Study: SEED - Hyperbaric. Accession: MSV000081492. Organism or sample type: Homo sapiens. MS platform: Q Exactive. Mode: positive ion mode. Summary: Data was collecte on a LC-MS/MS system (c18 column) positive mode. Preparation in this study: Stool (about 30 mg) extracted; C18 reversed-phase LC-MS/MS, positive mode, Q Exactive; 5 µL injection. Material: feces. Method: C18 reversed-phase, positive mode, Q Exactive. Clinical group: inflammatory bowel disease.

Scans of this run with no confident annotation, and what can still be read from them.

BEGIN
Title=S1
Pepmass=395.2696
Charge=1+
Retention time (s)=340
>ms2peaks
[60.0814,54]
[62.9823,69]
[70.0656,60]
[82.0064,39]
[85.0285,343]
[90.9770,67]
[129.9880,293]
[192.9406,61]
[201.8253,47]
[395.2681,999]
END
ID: Small ions: 85.0285 C4H5O2+, 70.0656 C4H8N+, 60.0814 C3H10N+. Commonly read as 85.0285 (the acylcarnitine marker), 70.0656 (proline immonium), though other structures fit. No confident formula. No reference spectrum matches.

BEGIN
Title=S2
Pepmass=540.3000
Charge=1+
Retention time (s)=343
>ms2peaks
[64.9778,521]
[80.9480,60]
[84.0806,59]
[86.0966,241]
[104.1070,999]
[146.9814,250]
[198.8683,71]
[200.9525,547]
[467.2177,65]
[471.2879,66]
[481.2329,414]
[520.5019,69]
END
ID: Small ions: 104.1070 C5H14NO+, 86.0966 C5H12N+, 84.0806 C5H10N+. Commonly read as 104.1070 (choline), 86.0966 (leucine or isoleucine immonium), though other structures fit. No confident formula. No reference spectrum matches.

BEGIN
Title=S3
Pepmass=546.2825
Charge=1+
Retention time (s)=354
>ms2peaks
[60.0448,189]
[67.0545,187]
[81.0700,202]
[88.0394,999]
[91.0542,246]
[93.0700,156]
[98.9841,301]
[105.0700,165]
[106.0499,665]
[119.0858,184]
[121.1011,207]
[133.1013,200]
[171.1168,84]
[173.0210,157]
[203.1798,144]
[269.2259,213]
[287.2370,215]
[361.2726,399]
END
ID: Tentatively the lipid LPS 20:4 (C26H44NO9P, [M+H]+).

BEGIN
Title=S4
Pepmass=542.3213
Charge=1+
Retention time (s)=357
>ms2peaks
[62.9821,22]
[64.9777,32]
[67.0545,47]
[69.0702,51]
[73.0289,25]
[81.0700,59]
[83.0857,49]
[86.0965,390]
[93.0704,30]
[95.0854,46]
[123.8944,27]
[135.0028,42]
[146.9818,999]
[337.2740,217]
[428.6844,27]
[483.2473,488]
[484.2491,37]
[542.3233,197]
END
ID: Mass differences fit C3H9N to 483.2473. Likely the lipid LPC 18:2 (C26H50NO7P, [M+Na]+).

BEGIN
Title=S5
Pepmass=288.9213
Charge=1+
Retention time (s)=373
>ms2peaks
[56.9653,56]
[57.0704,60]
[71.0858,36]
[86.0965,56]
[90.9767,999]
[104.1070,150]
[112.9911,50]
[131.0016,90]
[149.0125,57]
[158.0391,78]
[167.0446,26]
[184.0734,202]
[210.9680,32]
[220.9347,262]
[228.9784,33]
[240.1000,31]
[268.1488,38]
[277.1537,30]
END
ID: Small ions: 86.0965 C5H12N+, 57.0704 C4H9+. No confident formula. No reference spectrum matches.

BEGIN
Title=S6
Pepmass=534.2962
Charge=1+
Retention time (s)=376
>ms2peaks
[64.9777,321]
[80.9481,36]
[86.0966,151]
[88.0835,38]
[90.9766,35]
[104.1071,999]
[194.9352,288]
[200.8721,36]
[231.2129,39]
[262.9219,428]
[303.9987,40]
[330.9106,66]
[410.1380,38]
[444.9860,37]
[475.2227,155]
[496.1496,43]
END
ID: Mass differences fit C3H9N to 475.2227. Likely the lipid LPC 16:0 (C24H50NO7P, [M+K]+). A better scan would help confirm this.

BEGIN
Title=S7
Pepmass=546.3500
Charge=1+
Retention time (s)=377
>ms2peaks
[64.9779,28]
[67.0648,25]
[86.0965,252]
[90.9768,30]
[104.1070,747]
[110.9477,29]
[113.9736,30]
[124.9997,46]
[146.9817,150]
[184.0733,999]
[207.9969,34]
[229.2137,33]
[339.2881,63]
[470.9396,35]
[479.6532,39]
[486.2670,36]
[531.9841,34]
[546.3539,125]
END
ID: Small ions: 104.1070 C5H14NO+, 86.0965 C5H12N+. Commonly read as 104.1070 (choline), though other structures fit. No confident formula. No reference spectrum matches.

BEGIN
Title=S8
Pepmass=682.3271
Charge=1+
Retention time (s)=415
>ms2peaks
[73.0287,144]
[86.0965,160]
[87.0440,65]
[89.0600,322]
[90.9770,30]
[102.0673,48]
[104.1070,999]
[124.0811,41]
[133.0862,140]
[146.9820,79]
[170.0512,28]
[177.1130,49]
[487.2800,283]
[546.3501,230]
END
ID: Small ions: 133.0862 C6H13O3+, 104.1070 C5H14NO+, 89.0600 C4H9O2+, 87.0440 C4H7O2+, 86.0965 C5H12N+, 73.0287 C3H5O2+. Commonly read as 104.1070 (choline), 89.0600 (polyethylene glycol unit), 86.0965 (leucine or isoleucine immonium), though other structures fit. No confident formula. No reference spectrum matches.

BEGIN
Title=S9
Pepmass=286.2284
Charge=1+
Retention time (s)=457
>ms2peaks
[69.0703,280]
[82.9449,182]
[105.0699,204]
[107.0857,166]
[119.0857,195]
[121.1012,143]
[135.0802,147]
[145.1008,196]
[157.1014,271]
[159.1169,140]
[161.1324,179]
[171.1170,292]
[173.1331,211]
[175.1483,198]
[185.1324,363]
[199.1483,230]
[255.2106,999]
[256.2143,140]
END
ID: Small ions: 173.1331 C13H17+, 171.1170 C13H15+, 161.1324 C12H17+, 157.1014 C12H13+, 145.1008 C11H13+, 119.0857 C9H11+, 105.0699 C8H9+, 69.0703 C5H9+. No confident formula. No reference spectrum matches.

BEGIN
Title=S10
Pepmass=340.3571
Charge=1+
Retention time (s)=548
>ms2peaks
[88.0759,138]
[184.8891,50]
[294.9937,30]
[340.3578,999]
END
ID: Best ion formula, uncertain: C22H46NO+.
Possible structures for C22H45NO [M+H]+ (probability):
  Docosanamide, CCCCCCCCCCCCCCCCCCCCCC(N)=O: 24%
  4-octadecylmorpholine, CCCCCCCCCCCCCCCCCCN1CCOCC1: 4%
  something else: 72%

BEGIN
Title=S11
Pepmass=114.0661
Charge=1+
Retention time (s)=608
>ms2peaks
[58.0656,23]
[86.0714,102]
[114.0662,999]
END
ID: Mass differences fit CO to 86.0714. Ion C4H8N3O+, likely [M+H]+ of C4H7N3O; structure open. A better scan would help confirm this.
Possible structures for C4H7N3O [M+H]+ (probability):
  Creatinine, CN1CC(=O)NC1=N: 10%
  something else: 90%

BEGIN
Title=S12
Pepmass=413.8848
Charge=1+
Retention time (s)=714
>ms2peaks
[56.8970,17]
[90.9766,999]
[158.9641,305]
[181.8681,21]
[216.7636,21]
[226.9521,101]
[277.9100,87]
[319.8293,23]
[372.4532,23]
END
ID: Likely inorganic or metal-containing ion.

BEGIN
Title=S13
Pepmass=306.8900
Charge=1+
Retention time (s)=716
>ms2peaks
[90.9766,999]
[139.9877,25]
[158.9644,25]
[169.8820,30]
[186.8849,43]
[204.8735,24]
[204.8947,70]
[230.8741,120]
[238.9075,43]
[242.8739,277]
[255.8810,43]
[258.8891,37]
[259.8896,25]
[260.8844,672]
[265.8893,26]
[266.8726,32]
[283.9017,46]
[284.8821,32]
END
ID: Likely inorganic or metal-containing ion.
